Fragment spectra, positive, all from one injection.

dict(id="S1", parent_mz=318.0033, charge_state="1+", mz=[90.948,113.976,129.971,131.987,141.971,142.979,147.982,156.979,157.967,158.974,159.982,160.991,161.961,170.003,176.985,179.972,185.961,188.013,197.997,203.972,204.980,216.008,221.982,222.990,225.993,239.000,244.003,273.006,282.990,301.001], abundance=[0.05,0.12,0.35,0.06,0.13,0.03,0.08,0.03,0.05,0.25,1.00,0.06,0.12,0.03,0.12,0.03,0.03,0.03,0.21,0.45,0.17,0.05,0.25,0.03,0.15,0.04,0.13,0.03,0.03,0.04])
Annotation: Likely inorganic or metal-containing ion. Retention 4.0 min.

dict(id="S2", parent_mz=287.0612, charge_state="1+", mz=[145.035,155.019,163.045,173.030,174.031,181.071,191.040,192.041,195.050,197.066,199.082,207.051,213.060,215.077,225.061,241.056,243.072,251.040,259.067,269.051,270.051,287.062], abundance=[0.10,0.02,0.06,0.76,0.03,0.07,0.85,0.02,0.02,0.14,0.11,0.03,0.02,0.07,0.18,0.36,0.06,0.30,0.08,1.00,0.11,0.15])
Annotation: Losses from the precursor: H2O to 269.051, 2 H2O to 251.040, CH2O2 to 241.056. Retention 4.0 min.

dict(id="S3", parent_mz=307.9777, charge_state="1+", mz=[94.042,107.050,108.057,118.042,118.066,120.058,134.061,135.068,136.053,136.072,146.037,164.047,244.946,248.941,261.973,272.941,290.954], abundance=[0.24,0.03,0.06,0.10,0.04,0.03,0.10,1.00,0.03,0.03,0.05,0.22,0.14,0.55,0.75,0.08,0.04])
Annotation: Likely metal adduct ion. Retention 5.4 min.

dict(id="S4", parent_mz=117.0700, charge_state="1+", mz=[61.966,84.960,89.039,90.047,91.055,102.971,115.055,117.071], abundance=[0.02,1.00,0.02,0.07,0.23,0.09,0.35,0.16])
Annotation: Ion formula probably C9H9+. The call may need more than this one scan. Some main peaks are unassigned, so the spectrum may be mixed. Retention 5.5 min.

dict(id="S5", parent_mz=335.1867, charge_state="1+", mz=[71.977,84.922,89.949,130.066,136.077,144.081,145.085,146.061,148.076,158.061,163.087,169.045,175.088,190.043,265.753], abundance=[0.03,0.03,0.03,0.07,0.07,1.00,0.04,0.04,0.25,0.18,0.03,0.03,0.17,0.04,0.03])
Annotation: No annotation. Retention 5.5 min.

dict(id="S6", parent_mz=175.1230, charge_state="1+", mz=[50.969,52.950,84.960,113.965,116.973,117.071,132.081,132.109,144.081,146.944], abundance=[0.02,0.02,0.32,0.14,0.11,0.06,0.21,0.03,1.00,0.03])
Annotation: Ion formula probably C11H15N2+. The call may need more than this one scan. Retention 5.6 min.
Peaks: 117.071 C9H9+ (loss of C2H6N2); 132.081 C9H10N+ (loss of C2H5N); 144.081 C10H10N+ (loss of CH5N)
Ranked candidates for C11H14N2 [M+H]+: N-Methyltryptamine, CNCCc1c[nH]c2ccccc12: 0.52; none of these: 0.48

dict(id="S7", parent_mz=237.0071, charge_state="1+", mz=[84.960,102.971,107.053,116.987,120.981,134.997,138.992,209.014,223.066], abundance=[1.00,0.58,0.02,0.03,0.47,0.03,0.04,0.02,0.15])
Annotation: Likely inorganic or metal-containing ion. Retention 5.8 min.

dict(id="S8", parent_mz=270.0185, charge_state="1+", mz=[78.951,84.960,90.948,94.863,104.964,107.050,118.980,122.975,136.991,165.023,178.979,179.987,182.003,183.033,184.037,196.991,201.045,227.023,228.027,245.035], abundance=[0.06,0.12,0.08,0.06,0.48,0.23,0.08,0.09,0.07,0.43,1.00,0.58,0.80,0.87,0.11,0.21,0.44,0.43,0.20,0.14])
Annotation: Probably not a sample metabolite as such: calcium adduct ion, CaC7H15O6Cl+. Retention 6.3 min.

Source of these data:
Mass spectrometer: Thermo Fusion
Material: metabolite standards
Run type: standard
Title: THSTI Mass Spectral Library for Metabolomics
